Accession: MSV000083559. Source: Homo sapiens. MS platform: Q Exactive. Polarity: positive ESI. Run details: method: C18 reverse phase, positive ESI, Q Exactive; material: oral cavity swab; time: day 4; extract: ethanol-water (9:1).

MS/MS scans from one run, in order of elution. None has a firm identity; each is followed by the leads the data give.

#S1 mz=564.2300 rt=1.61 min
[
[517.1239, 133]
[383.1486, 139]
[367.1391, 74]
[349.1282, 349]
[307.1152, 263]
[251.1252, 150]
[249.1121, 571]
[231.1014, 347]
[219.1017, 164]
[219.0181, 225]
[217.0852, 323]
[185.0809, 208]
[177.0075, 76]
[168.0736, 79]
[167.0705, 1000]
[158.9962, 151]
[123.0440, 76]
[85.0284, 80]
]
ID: Small ions: 85.0284 C4H5O2+.

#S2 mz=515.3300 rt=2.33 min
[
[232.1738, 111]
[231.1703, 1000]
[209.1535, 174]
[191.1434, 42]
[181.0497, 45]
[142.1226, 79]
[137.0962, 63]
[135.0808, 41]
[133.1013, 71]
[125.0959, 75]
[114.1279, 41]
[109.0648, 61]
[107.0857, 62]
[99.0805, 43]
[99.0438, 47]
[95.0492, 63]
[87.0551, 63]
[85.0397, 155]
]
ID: Ranked ion formulas (unconfirmed): C30H47N2O3S+ (score 0.17, explains 96%). Small ions: 133.1013 C10H13+, 107.0857 C8H11+, 87.0551 C3H7N2O+, 85.0397 C3H5N2O+.

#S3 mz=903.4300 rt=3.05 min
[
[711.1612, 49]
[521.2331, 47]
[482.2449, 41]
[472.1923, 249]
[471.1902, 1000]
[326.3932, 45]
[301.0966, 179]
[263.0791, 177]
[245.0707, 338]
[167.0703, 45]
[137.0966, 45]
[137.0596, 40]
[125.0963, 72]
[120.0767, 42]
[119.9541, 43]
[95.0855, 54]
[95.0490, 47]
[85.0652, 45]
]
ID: Small ions: 95.0855 C7H11+.

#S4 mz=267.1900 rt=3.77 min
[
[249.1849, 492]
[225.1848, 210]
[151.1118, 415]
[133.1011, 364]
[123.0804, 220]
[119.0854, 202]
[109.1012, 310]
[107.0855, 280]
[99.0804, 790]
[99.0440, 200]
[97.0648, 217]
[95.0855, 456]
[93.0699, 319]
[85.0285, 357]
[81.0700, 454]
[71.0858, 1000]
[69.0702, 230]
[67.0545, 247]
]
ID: Small ions: 133.1011 C10H13+, 119.0854 C9H11+, 109.1012 C8H13+, 107.0855 C8H11+, 95.0855 C7H11+, 93.0699 C7H9+, 81.0700 C6H9+, 71.0858 C5H11+, 69.0702 C5H9+, 67.0545 C5H7+.
